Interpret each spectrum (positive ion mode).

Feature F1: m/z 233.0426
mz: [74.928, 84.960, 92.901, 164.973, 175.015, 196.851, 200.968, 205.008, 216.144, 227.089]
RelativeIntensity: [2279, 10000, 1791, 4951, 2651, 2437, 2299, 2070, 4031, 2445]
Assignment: Tentative composition C10H10NaO5+. This ion alone may not settle the call. Some main peaks are unassigned, so the spectrum may be mixed. Eluted at 519 s.

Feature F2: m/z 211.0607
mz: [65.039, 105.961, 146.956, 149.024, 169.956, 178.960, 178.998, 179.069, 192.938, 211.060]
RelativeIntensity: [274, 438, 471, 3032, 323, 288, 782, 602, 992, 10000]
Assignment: Ion C10H11O5+, likely [M+H]+ of C10H10O5; structure open. Eluted at 522 s.

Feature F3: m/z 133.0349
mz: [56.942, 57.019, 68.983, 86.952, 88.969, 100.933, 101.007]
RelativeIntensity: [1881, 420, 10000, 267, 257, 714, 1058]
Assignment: Likely magnesium adduct ion: MgC3H9O4+. Eluted at 522 s.

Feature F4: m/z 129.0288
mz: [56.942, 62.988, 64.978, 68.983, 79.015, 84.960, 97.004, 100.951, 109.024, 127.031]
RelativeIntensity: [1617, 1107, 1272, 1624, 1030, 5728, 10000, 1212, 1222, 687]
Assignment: Likely inorganic or metal-containing ion. A better scan would help confirm this. Eluted at 529 s.

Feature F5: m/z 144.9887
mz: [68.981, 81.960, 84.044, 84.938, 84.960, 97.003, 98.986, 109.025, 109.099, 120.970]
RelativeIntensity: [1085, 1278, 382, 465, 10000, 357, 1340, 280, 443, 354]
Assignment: Likely inorganic or metal-containing ion. Eluted at 530 s.

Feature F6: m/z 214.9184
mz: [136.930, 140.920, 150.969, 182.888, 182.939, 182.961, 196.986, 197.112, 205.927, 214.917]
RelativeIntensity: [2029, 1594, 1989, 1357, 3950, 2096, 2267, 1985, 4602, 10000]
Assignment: Likely inorganic or metal-containing ion. Eluted at 531 s.

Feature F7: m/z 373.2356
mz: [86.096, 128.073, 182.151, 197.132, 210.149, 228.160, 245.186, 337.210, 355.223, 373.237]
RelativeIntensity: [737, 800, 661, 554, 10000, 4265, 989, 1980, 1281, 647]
label: [null, null, null, "C15H17+", "C12H20NO2+", "C12H22NO3+", "C12H25N2O3+", null, "C18H31N2O5+ (loss of H2O)", "C18H33N2O6+ (precursor)"]
Assignment: Tentatively O=C(O)CCCCC(=O)NCCCCCCNC(=O)CCCCC(=O)O (C18H32N2O6, [M+H]+). Eluted at 537 s.
Structure candidates for C18H32N2O6 [M+H]+, most likely first: O=C(O)CCCCC(=O)NCCCCCCNC(=O)CCCCC(=O)O 65%; CC1(C)OC(=O)N(CCCCCCN2C(=O)OC(C)(C)C2(C)O)C1(C)O 4%; none of these 31%

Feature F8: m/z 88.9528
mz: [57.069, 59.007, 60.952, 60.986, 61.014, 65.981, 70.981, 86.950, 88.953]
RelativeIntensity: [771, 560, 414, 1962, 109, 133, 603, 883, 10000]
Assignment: Likely inorganic or metal-containing ion. Eluted at 537 s.

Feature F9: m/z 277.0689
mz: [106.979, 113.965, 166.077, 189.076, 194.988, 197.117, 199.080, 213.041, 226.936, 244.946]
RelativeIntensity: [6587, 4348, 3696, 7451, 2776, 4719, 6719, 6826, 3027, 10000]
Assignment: Tentative composition C12H14NaO6+. This ion alone may not settle the call. Some main peaks are unassigned, so the spectrum may be mixed. Eluted at 541 s.

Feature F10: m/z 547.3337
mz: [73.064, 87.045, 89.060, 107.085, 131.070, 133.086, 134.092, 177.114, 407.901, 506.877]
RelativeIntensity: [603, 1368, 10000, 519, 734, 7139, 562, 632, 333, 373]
label: ["C4H9O+", "C4H7O2+", "C4H9O2+ (piece *CCOCCO)", "C8H11+", "C6H11O3+", "C6H13O3+ (piece *CCOCCOCCO)", null, null, null, null]
Assignment: [M+H]+ of C24H50O13, probably dodecaethylene glycol, OCCOCCOCCOCCOCCOCCOCCOCCOCCOCCOCCOCCO. A better scan would help confirm this. Eluted at 543 s.
Structure candidates for C24H50O13 [M+H]+, most likely first: dodecaethylene glycol, OCCOCCOCCOCCOCCOCCOCCOCCOCCOCCOCCOCCO 78%; OCCOCCOCCOCCOCCOCCCCOCCOCCOCCOCCOCCOO 3%; none of these 19%

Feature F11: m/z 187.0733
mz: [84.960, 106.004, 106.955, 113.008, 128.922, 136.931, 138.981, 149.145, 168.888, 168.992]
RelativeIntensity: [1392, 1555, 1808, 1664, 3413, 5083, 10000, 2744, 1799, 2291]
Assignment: Tentative composition C10H12NaO2+. This ion alone may not settle the call. Some main peaks are unassigned, so the spectrum may be mixed. Eluted at 546 s.

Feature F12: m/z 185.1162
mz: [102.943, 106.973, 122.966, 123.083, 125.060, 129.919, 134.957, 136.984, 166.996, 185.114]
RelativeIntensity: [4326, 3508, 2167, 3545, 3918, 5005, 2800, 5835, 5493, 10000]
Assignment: No formula scored well. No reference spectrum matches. Eluted at 546 s.

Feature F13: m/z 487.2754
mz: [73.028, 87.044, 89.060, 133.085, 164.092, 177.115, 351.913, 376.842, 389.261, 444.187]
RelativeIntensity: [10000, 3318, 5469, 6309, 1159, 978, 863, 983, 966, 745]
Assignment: No formula scored well. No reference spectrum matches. Eluted at 546 s.

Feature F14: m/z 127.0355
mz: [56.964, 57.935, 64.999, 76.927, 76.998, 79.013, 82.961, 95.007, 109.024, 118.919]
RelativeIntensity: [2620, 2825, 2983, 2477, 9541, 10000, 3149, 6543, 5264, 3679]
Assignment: Likely magnesium adduct ion: MgC3H7N2O2+. Eluted at 547 s.

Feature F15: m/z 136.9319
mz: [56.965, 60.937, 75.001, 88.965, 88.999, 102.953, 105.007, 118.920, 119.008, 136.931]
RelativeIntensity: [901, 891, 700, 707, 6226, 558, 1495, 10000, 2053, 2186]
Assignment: Likely inorganic or metal-containing ion. Eluted at 549 s.

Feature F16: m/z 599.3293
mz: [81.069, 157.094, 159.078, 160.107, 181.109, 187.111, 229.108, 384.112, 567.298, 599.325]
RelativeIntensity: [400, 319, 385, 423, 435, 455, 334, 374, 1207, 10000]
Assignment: No formula scored well. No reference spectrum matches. Eluted at 551 s.

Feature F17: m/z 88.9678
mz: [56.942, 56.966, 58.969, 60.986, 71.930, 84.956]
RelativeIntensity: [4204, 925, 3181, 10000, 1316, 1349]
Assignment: Likely inorganic or metal-containing ion. Eluted at 552 s.

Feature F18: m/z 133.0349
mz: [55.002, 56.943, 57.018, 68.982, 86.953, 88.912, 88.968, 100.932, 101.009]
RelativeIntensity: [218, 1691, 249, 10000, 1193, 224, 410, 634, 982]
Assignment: Likely magnesium adduct ion: MgC3H9O4+. Eluted at 554 s.

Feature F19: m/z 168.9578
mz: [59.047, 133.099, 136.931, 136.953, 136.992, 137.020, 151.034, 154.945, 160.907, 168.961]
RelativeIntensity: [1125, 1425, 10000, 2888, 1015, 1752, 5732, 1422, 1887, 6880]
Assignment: Likely inorganic or metal-containing ion. A better scan would help confirm this. Eluted at 555 s.

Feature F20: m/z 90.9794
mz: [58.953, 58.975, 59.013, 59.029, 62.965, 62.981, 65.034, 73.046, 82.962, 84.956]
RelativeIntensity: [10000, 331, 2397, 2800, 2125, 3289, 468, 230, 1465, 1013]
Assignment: Likely inorganic or metal-containing ion. Eluted at 557 s.

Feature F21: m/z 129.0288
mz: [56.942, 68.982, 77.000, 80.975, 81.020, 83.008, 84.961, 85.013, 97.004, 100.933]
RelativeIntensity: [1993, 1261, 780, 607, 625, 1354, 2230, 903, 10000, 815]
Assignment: Likely inorganic or metal-containing ion. A better scan would help confirm this. Eluted at 557 s.

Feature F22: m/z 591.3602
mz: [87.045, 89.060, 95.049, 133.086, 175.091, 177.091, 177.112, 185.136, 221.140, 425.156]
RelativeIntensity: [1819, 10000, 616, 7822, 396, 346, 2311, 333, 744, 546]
label: ["C4H7O2+", "C4H9O2+", "C6H7O+", "C6H13O3+", null, null, "C8H17O4+", null, "C10H21O5+", null]
Assignment: Tentatively HO-PEG13-OH, OCCOCCOCCOCCOCCOCCOCCOCCOCCOCCOCCOCCOCCO (C26H54O14, [M+H]+). A better scan would help confirm this. Eluted at 561 s.
Structure candidates for C26H54O14 [M+H]+, most likely first: HO-PEG13-OH, OCCOCCOCCOCCOCCOCCOCCOCCOCCOCCOCCOCCOCCO 56%; none of these 44%

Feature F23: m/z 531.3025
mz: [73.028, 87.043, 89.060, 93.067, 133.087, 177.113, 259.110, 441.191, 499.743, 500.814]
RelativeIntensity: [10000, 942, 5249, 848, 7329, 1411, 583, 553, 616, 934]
label: ["C3H5O2+", null, "C4H9O2+", null, "C6H13O3+", "C8H17O4+", null, null, null, null]
Assignment: Tentative composition C23H47O13+. This ion alone may not settle the call. Eluted at 565 s.

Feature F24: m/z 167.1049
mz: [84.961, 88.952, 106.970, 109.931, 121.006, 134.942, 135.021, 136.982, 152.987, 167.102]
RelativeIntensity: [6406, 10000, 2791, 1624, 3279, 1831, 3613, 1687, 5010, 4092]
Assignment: Ion formula C8H16NaO2+; adduct and structure open. This ion alone may not settle the call. Some main peaks are unassigned, so the spectrum may be mixed. Eluted at 565 s.

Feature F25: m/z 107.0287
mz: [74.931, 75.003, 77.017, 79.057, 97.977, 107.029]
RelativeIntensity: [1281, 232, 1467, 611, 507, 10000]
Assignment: Losses from the precursor: CH2O to 77.017, CH4O to 75.003. No formula scored well. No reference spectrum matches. Eluted at 570 s.

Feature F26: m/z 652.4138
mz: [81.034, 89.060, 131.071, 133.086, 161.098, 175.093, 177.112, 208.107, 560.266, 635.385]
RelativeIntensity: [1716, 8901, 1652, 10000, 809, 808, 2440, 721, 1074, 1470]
label: ["C5H5O+", "C4H9O2+", "C6H11O3+", "C6H13O3+", null, null, "C8H17O4+", null, null, "C28H59O15+ (loss of NH3)"]
Assignment: [M+NH4]+ of C28H58O15; probably HO-PEG14-OH, OCCOCCOCCOCCOCCOCCOCCOCCOCCOCCOCCOCCOCCOCCO or a near isomer. Class: Organooxygen compounds. Eluted at 578 s.
Structure candidates for C28H58O15 [M+NH4]+, most likely first: HO-PEG14-OH, OCCOCCOCCOCCOCCOCCOCCOCCOCCOCCOCCOCCOCCOCCO 41%; none of these 59%

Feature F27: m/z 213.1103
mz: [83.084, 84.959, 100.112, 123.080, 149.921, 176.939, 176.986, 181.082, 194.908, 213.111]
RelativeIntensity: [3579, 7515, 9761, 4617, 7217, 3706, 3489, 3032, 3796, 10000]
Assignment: Tentative composition C9H18NaO4+. This ion alone may not settle the call. Some main peaks are unassigned, so the spectrum may be mixed. Eluted at 581 s.

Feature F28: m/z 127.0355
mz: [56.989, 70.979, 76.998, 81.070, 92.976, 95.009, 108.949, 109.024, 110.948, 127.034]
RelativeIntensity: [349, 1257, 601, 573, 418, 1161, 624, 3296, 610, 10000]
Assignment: Likely magnesium adduct ion: MgC3H7N2O2+. A better scan would help confirm this. Eluted at 584 s.

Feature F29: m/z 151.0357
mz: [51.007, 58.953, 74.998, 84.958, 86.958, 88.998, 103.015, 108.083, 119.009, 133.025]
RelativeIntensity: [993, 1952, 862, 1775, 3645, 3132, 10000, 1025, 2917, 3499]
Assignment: Losses from the precursor: H2O to 133.025, CH4O to 119.009. No formula scored well. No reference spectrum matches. Eluted at 585 s.

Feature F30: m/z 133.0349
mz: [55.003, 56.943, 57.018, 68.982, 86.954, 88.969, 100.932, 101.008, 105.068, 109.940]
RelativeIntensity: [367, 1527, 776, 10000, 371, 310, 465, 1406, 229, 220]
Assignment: Likely magnesium adduct ion: MgC3H9O4+. Eluted at 586 s.

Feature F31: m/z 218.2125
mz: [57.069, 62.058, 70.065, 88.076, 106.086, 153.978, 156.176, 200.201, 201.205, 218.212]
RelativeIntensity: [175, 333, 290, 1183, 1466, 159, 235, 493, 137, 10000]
label: ["C4H9+", null, "C4H8N+", "C4H10NO+", "C4H12NO2+", null, "C10H22N+ (loss of C2H6O2)", "C12H26NO+ (loss of H2O)", null, "C12H28NO2+ (precursor)"]
Assignment: Tentatively 2-[2-hydroxyethyl(octyl)amino]ethanol, CCCCCCCCN(CCO)CCO (C12H27NO2, [M+H]+). Class: Organonitrogen compounds. Eluted at 587 s.
Structure candidates, most likely first: 2-[2-hydroxyethyl(octyl)amino]ethanol, CCCCCCCCN(CCO)CCO as [M+H]+ 55%; Dodecanoic acid, CCCCCCCCCCCC(=O)O as [M+NH4]+ 7%; none of these 38%

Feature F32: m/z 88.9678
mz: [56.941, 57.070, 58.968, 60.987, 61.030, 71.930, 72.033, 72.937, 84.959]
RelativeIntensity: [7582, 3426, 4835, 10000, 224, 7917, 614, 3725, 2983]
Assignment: Likely inorganic or metal-containing ion. Eluted at 590 s.

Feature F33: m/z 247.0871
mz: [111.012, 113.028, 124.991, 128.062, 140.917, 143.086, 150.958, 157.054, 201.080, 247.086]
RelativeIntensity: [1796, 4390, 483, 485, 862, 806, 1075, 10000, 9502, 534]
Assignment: Likely calcium adduct ion: CaC9H19O5+. Eluted at 592 s.

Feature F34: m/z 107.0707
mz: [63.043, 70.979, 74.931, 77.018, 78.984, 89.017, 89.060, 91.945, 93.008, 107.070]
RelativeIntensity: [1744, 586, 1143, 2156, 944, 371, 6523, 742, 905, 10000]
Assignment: [M+H]+ of C4H10O3, probably Diethylene glycol, OCCOCCO. Eluted at 594 s.

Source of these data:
Organism: Mus musculus
MS platform: 6545 Q-TOF LC/MS
Sample: latitude and longitude as deposited: 40.00 N, 83.02 W; treatment: untreated; extract: chloroform-methanol-water (1:3:1); health: healthy; material: bronchoalveolar lavage fluid
Study: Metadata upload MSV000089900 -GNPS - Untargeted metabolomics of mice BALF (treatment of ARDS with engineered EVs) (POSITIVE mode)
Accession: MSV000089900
